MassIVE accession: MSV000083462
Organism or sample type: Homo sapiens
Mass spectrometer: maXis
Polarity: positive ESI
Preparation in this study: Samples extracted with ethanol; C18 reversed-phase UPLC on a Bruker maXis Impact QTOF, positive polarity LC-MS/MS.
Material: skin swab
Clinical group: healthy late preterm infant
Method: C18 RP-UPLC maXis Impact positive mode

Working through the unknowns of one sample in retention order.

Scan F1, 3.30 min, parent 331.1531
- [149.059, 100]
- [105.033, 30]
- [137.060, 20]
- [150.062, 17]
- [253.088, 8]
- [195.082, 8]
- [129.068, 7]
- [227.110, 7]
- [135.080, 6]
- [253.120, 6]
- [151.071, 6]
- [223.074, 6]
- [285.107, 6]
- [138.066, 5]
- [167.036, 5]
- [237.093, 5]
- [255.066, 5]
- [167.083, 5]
Ion C19H23O5+, likely [M+H]+ of C19H22O5; structure open. A better scan would help confirm this.

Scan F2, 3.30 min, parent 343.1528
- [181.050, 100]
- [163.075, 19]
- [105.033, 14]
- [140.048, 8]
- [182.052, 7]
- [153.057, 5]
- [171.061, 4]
Likely Di(propylene glycol) dibenzoate, CC(COCC(C)OC(=O)c1ccccc1)OC(=O)c1ccccc1 or a close isomer (C20H22O5, [M+H]+). A better scan would help confirm this.
Structure candidates for C20H22O5 [M+H]+, most likely first: Di(propylene glycol) dibenzoate, CC(COCC(C)OC(=O)c1ccccc1)OC(=O)c1ccccc1 (33%); 3-(3-benzoyloxypropoxy)propyl benzoate, O=C(OCCCOCCCOC(=O)c1ccccc1)c1ccccc1 (13%); 2-(2-benzoyloxypropoxy)propyl benzoate, CC(COC(=O)c1ccccc1)OCC(C)OC(=O)c1ccccc1 (13%); 2-(1-benzoyloxypropan-2-yloxy)propyl benzoate, CC(COC(=O)c1ccccc1)OC(C)COC(=O)c1ccccc1 (3%); something else (38%)

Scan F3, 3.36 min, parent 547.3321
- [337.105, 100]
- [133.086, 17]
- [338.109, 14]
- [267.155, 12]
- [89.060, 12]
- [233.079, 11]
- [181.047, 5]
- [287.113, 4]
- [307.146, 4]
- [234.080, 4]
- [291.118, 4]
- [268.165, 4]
Ion formula C24H51O13+; adduct and structure open. Some main peaks are unassigned, so the spectrum may be mixed.

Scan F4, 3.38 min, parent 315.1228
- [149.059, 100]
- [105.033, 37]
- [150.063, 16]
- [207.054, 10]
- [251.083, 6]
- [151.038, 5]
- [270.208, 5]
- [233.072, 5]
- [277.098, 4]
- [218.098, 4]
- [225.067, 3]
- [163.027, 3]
[M+H]+ of C18H18O5; a weak lead is Diethylene glycol dibenzoate, O=C(OCCOCCOC(=O)c1ccccc1)c1ccccc1 or something close to it. A better scan would help confirm this.
Structure candidates for C18H18O5 [M+H]+, most likely first: Diethylene glycol dibenzoate, O=C(OCCOCCOC(=O)c1ccccc1)c1ccccc1 (32%); COc1ccc2c(c1)OC1c3cc(OC)c(OC)cc3OCC21 (4%); something else (64%)

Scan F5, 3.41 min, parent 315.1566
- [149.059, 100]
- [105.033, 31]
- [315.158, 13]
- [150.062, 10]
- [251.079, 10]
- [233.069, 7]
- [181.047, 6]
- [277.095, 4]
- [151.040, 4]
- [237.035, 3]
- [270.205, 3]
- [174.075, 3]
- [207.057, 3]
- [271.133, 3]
Ion C19H23O4+, likely [M+H]+ of C19H22O4; structure open. A better scan would help confirm this.
Structure candidates for C19H22O4 [M+H]+, most likely first: Oc1ccc2cc1Oc1ccc(cc1)CCC(O)CC(O)CC2 (10%); something else (90%)

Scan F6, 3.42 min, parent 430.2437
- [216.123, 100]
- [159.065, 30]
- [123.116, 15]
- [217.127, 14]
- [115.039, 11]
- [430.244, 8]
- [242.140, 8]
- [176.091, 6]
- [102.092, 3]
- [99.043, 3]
Likely COC(=O)CCC(=O)OCCN1C(C)(C)CC(OC(=O)CCC(=O)OC)CC1(C)C (C21H35NO8, [M+H]+). Class: Carboxylic acids and derivatives.
Structure candidates for C21H35NO8 [M+H]+, most likely first: COC(=O)CCC(=O)OCCN1C(C)(C)CC(OC(=O)CCC(=O)OC)CC1(C)C (78%); something else (22%)

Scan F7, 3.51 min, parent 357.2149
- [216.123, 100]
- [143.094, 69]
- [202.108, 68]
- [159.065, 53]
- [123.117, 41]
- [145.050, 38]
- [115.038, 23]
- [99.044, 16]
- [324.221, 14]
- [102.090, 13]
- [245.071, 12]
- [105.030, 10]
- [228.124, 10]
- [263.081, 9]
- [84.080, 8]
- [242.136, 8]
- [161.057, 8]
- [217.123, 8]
Likely magnesium adduct ion: MgC17H34N2O2Cl+.

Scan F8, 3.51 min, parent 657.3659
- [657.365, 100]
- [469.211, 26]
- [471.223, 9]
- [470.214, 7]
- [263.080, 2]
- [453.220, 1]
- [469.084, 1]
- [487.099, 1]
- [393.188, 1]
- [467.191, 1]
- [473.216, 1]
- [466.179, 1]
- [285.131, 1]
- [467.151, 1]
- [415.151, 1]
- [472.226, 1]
Ion formula C28H58NaO15+; adduct and structure open. This ion alone may not settle the call.

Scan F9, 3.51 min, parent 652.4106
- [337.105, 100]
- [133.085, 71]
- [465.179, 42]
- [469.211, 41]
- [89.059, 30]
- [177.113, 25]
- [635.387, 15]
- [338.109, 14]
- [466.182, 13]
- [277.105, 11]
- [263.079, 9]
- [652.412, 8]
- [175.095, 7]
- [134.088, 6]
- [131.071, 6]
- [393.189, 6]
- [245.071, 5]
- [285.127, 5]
Losses from the precursor: NH3 to 635.387. Tentative composition C28H62NO15+. A better scan would help confirm this.

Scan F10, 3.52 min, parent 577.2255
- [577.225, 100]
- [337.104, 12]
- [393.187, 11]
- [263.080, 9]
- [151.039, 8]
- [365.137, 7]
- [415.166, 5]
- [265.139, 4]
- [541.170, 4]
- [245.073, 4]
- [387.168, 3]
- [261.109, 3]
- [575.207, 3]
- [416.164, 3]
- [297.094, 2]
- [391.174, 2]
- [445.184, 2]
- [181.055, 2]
Losses from the precursor: C5H8O4 to 445.184. [M+Na]+ of C27H38O12; a weak lead is Ssioriside, COc1cc(CC(CO)C(COC2OCC(O)C(O)C2O)Cc2cc(OC)c(O)c(OC)c2)cc(OC)c1O or something close to it. This ion alone may not settle the call.

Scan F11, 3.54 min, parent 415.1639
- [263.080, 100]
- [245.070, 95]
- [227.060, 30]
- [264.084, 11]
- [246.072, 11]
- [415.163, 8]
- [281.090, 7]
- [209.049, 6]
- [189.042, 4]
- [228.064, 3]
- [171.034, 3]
Tentative composition C19H27O10+. May be an in-source fragment. Some main peaks are unassigned, so the spectrum may be mixed.

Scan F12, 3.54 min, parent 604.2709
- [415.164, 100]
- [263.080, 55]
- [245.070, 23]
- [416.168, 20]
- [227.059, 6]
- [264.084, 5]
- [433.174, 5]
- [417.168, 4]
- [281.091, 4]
Ion C30H39N5NaO7+, likely [M+Na]+ of C30H39N5O7; structure open. This ion alone may not settle the call.

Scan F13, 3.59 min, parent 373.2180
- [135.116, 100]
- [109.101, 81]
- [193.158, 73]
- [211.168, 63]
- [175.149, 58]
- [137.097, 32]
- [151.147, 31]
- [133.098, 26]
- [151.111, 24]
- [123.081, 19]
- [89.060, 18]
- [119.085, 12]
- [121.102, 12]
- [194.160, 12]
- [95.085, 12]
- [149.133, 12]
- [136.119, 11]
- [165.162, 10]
Losses from the precursor: C6H10O5 to 211.168. Ion C19H33O7+, likely [M+H]+ of C19H32O7; structure open. Class: Fatty Acyls.
Structure candidates for C19H32O7 [M+H]+, most likely first: CC1=CC(=O)CC(C)(C)C1CCC(C)OC1OC(CO)C(O)C(O)C1O (12%); something else (88%)

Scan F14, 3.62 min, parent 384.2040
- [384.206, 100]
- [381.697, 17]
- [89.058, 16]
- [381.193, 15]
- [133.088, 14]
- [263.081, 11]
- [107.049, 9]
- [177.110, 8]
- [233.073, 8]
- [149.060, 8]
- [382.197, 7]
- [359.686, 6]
Tentative composition C19H30NO7+. The call may need more than this one scan.

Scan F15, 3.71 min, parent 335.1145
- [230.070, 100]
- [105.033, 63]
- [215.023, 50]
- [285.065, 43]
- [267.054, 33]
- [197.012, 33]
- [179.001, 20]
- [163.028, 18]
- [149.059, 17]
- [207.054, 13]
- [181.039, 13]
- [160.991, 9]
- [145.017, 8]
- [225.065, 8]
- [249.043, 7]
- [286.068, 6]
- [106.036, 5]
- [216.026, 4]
Reads as metal adduct ion.
